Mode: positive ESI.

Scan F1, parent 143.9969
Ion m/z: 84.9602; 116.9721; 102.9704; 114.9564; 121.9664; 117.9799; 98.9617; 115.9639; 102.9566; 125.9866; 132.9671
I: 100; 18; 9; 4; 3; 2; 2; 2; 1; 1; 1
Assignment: Likely inorganic or metal-containing ion. Estimated probability 0.80. Retention 3.3 min.

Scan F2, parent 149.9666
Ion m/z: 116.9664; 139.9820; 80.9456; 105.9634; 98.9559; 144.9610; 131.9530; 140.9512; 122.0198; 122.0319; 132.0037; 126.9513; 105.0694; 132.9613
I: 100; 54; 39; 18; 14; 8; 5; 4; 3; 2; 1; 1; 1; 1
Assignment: Likely inorganic or metal-containing ion. Estimated probability 0.80. Retention 3.3 min.

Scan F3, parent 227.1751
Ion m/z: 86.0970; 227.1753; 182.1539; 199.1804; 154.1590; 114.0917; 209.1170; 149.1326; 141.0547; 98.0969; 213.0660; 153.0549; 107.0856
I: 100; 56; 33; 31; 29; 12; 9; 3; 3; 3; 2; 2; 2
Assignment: Losses from the precursor: CO to 199.1804, CH3NO to 182.1539. [M+H]+ of C12H22N2O2; a weak lead is Cyclo(L-leucyl-leucyl), CC(C)CC1NC(=O)C(CC(C)C)NC1=O or something close to it. Estimated probability 0.50. Retention 3.3 min.
Possible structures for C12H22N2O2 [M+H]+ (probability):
  0.50 Cyclo(L-leucyl-leucyl), CC(C)CC1NC(=O)C(CC(C)C)NC1=O
  0.04 Cyclo-(Leu-Ile), CCC(C)C1N=C(O)C(CC(C)C)N=C1O
  0.46 none of these

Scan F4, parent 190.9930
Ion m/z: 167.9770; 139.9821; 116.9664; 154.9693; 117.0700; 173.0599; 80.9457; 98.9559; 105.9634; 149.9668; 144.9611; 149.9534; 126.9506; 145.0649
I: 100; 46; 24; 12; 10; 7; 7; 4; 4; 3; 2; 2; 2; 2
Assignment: Likely inorganic or metal-containing ion. Estimated probability 0.80. Retention 3.3 min.

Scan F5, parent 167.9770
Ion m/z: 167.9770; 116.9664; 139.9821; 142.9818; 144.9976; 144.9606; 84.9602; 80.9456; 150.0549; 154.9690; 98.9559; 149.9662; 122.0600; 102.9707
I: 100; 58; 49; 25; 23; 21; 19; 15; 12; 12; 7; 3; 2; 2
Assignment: Likely inorganic or metal-containing ion. Estimated probability 0.80. Retention 3.3 min.

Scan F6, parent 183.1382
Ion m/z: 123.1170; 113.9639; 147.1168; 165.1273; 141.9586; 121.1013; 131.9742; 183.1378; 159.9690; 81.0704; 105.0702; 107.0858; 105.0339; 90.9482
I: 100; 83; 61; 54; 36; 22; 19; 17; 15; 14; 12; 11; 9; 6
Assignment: Losses from the precursor: H2O to 165.1273, 2 H2O to 147.1168, C2H4O2 to 123.1170. C11H19O2+; most likely C11H18O2 as [M+H]+. No structure assigned. Estimated probability 0.78. Retention 3.3 min.
Possible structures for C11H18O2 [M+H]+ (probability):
  0.09 CC1(C)CCCC2(C)OC(=O)CC12
  0.07 6-(3-hexenyl)tetrahydro-2H-pyran-2-one, CCC=CCCC1CCCC(=O)O1
  0.84 none of these

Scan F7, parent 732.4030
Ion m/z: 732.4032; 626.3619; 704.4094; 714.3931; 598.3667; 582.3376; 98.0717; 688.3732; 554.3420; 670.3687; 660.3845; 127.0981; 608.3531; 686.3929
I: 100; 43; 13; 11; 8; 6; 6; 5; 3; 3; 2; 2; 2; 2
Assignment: Losses from the precursor: H2O to 714.3931, CO to 704.4094. By mass alone: 98.0717 C4H8N3+. Ranked ion formulas (unconfirmed): C43H51FN7O3+ 0.90. The first would be C43H50FN7O3 as [M+H]+. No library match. Retention 3.3 min.

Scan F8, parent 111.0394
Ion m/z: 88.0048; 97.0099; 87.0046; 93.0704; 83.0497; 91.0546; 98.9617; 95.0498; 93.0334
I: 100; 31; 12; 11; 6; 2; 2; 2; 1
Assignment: No formula scored well. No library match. Retention 3.3 min.

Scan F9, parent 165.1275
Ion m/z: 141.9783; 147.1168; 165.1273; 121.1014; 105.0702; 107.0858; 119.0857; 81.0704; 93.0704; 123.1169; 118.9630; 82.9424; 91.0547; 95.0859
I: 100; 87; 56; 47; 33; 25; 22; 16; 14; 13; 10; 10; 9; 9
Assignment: Losses from the precursor: H2O to 147.1168, C2H2O to 123.1169, C2H6O to 119.0857. Fragment formulas: 147.1168 C11H15+, 121.1014 C9H13+, 107.0858 C8H11+, 105.0702 C8H9+. C11H17O+; most likely C11H16O as [M+H]+. No structure assigned. Class: Organooxygen compounds. Estimated probability 0.77. Retention 3.3 min.
Possible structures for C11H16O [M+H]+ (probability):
  0.10 bicyclo[5.3.1]undec-7-en-2-one, O=C1CCCCC2=CCCC1C2
  0.90 none of these

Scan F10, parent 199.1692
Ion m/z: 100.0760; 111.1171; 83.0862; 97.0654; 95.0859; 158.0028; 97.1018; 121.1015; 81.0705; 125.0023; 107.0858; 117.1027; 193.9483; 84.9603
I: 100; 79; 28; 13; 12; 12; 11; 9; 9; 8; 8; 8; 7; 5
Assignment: C12H23O2+; most likely C12H22O2 as [M+H]+. No structure assigned. Estimated probability 0.84. Retention 3.4 min.

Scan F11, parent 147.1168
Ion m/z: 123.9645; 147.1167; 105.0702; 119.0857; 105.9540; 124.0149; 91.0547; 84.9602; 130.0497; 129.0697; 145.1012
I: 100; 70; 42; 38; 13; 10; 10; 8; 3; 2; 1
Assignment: Losses from the precursor: C2H4 to 119.0857, C3H6 to 105.0702. Tentative composition C11H15+. Retention 3.4 min.

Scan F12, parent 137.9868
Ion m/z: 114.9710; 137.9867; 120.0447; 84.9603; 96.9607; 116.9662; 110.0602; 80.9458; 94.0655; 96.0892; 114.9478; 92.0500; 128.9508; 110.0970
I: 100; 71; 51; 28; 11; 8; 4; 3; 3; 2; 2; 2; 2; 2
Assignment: Likely inorganic or metal-containing ion. Estimated probability 0.80. Retention 3.4 min.

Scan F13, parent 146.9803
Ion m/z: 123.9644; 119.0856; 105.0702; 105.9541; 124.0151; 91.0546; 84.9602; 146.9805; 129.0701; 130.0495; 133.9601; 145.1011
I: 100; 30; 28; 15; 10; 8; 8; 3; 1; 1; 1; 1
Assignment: No formula scored well. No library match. Retention 3.4 min.

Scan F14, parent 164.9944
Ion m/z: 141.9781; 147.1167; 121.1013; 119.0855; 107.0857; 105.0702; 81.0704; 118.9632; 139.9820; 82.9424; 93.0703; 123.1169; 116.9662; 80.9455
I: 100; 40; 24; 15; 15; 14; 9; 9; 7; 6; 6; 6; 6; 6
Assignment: No formula scored well. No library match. Retention 3.4 min.

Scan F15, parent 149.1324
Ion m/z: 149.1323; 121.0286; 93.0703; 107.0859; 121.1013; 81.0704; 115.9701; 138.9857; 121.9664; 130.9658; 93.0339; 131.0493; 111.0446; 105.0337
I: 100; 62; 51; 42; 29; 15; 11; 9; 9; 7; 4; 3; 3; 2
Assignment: Losses from the precursor: C2H4 to 121.1013, C3H6 to 107.0859, C4H8 to 93.0703, C5H8 to 81.0704. Ion formula C11H17+; adduct and structure open. Estimated probability 1.00. Retention 3.4 min.

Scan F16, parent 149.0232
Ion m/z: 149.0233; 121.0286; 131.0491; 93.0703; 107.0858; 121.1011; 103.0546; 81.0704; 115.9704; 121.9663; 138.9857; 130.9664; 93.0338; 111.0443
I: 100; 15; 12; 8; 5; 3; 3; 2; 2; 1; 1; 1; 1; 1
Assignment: Losses from the precursor: CO to 121.0286. Tentative composition C8H5O3+. This scan alone may not settle the call. Retention 3.5 min.

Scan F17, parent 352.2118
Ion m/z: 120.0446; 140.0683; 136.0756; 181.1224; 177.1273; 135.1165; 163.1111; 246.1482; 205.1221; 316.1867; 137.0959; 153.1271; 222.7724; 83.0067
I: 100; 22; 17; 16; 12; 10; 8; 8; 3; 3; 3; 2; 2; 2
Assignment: Main product ions: 136.0756 C8H10NO+, 120.0446 C7H6NO+. C19H30NO5+; most likely C19H29NO5 as [M+H]+. No structure assigned. Estimated probability 0.89. Retention 3.5 min.

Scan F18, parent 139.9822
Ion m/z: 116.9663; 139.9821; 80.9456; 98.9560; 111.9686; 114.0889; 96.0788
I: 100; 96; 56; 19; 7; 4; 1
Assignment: Likely inorganic or metal-containing ion. Estimated probability 0.80. Retention 3.6 min.

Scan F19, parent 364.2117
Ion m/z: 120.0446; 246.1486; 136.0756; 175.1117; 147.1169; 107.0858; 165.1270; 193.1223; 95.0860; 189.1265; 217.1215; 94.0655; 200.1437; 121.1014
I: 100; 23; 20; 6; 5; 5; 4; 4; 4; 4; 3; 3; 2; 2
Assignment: Fragments: 246.1486 C15H20NO2+, 136.0756 C8H10NO+, 120.0446 C7H6NO+. [M+H]+ of C20H29NO5; best candidate, uncertain: CC(C=CC(=O)O)C(O)C(C)CC(C)C(O)CC(=O)c1ccc(N)cc1. Class: Fatty Acyls. Estimated probability 0.69. Retention 3.6 min.
Possible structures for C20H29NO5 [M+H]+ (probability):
  0.69 CC(C=CC(=O)O)C(O)C(C)CC(C)C(O)CC(=O)c1ccc(N)cc1
  0.31 none of these

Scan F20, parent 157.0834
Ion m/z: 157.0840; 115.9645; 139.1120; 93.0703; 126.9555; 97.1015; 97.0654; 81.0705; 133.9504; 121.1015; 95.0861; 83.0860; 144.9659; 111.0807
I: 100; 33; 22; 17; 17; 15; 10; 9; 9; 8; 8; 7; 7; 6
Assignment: No formula scored well. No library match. Retention 3.6 min.

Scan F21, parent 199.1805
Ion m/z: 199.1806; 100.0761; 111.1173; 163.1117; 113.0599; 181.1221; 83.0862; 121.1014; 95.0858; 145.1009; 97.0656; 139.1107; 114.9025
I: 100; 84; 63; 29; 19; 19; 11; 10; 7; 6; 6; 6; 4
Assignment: Tentative composition C11H23N2O+. This spectrum alone may not be enough to confirm it. Estimated probability 0.75. Retention 3.6 min.
Possible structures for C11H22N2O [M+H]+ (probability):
  0.16 Cycluron, CN(C)C(=O)NC1CCCCCCC1
  0.84 none of these

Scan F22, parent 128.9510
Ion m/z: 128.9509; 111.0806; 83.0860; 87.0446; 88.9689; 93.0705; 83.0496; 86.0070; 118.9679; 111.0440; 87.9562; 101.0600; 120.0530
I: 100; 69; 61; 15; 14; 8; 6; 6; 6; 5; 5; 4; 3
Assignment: No formula scored well. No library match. Retention 3.7 min.

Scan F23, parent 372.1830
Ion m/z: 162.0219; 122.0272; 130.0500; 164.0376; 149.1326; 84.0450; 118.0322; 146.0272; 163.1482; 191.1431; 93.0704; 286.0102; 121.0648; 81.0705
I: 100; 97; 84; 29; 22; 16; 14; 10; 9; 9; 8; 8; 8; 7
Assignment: Fragment formulas: 164.0376 C5H10NO3S+, 162.0219 C5H8NO3S+, 130.0500 C5H8NO3+, 122.0272 C3H8NO2S+. C18H30NO5S+; most likely C18H29NO5S as [M+H]+. No structure assigned. Class: Carboxylic acids and derivatives. Estimated probability 0.79. Retention 3.7 min.

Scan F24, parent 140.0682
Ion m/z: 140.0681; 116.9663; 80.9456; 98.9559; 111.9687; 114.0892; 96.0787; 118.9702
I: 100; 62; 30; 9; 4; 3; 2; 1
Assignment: Likely inorganic or metal-containing ion. Estimated probability 0.80. Retention 3.7 min.

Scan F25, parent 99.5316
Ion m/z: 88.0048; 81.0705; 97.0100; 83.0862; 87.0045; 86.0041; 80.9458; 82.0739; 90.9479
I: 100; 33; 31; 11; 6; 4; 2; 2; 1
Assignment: No formula scored well. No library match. Retention 3.7 min.

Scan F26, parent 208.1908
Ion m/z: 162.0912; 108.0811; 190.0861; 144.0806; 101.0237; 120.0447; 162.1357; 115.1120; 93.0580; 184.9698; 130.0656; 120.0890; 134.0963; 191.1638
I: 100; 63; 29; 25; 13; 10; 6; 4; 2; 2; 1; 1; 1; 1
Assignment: Tentative composition C10H26NO3+. This spectrum alone may not be enough to confirm it. Much of the strong signal is not assigned to this ion. Retention 3.7 min.

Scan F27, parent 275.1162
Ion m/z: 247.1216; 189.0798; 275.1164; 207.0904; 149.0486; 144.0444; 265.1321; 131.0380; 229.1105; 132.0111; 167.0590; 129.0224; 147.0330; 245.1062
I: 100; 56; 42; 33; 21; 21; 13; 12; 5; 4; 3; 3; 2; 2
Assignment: Likely calcium adduct ion: CaC11H23O5+. Estimated probability 0.63. Retention 3.8 min.

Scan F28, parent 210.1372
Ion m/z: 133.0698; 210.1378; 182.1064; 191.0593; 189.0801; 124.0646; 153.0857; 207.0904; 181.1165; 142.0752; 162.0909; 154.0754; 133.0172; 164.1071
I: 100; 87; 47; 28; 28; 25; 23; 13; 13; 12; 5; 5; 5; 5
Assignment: Losses from the precursor: C2H4 to 182.1064, C5H8 to 142.0752. No formula scored well. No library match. Retention 3.8 min.

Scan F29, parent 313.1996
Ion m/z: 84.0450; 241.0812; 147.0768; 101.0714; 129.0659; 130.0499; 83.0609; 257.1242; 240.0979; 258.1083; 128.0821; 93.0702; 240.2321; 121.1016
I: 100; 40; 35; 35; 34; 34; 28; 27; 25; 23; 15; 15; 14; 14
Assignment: By mass alone: 128.0821 C5H10N3O+, 121.1016 C9H13+, 101.0714 C4H9N2O+, 93.0702 C7H9+, 84.0450 C4H6NO+, 83.0609 C4H7N2+. No formula scored well. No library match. Retention 3.8 min.

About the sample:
Sample origin: Streptomyces albus
Acquired on: Q Exactive
Preparation in this study: Grown on ISP2 agar 6 days; extracted with butanol or methanol; Q Exactive LC-MS/MS.
Time: 6 days
Medium: ISP2 agar
Strain: J1074
Project: Streptomyces albus J1074
